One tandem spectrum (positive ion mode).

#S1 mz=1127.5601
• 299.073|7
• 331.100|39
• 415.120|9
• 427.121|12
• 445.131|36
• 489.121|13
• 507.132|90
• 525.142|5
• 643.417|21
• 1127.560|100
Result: Tentatively CC1OC(OC2C(OC3C(OC4CCC5(C)C(CCC6(C)C5CC=C5C7CC(C)(CO)CC(OC8OC(C)C(O)C(O)C8O)C7(C)CCC56C)C4(C)CO)OC(C(=O)O)C(O)C3O)OC(CO)C(O)C2O)C(O)C(O)C1O or a related isomer (C54H88O23, [M+Na]+). Likely class: Prenol lipids. Confidence 0.53. tR 4.0 min.
Peak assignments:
- 299.073 C11H16NaO8+
- 331.100 C12H20NaO9+
- 415.120 C16H24NaO11+
- 427.121 C17H24NaO11+
- 445.131 C17H26NaO12+
- 489.121 C18H26NaO14+
- 507.132 C18H28NaO15+
- 643.417 C36H60NaO8+
- 1127.560 C54H88NaO23+ precursor
Candidates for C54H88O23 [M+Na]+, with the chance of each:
- CC1OC(OC2C(OC3C(OC4CCC5(C)C(CCC6(C)C5CC=C5C7CC(C)(C)C(OC8OC(CO)C(O)C(O)C8O)CC7(C)CCC56C)C4(C)CO)OC(C(=O)O)C(O)C3O)OC(CO)C(O)C2O)C(O)C(O)C1O, p=15%
- CC1OC(OC2C(OC3C(OC4CCC5(C)C(CCC6(C)C5CC=C5C7CC(C)(CO)CC(OC8OC(C)C(O)C(O)C8O)C7(C)CCC56C)C4(C)CO)OC(C(=O)O)C(O)C3O)OC(CO)C(O)C2O)C(O)C(O)C1O, p=12%
- Comploside II, CC1OC(OC2C(OC3C(OC4CCC5(C)C(CCC6(C)C5CC=C5C7CC(C)(C)CC(OC8OC(CO)C(O)C(O)C8O)C7(C)CCC56C)C4(C)CO)OC(C(=O)O)C(O)C3O)OC(CO)C(O)C2O)C(O)C(O)C1O, p=9%
- CC1OC(OC2C(OC3C(OC4CCC5(C)C(CCC6(C)C5CC=C5C7CC(C)(C)C(OC8OC(C)C(O)C(O)C8O)C(O)C7(C)CCC56C)C4(C)CO)OC(C(=O)O)C(O)C3O)OC(CO)C(O)C2O)C(O)C(O)C1O, p=7%
- CC1OC(OC2C(OC3C(OC4CCC5(C)C(CCC6(C)C5CC=C5C7CC(C)(COC8OC(CO)C(O)C(O)C8O)CC(O)C7(C)CCC56C)C4(C)C)OC(C(=O)O)C(O)C3O)OC(CO)C(O)C2O)C(O)C(O)C1O, p=6%
- something else, p=51%

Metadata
Source given for the study: Mammalia
MS platform: Q Exactive
Material: in vitro digested food
Method: LC-MS/MS, Q Exactive, DDA
Extract: 50% methanol
Study: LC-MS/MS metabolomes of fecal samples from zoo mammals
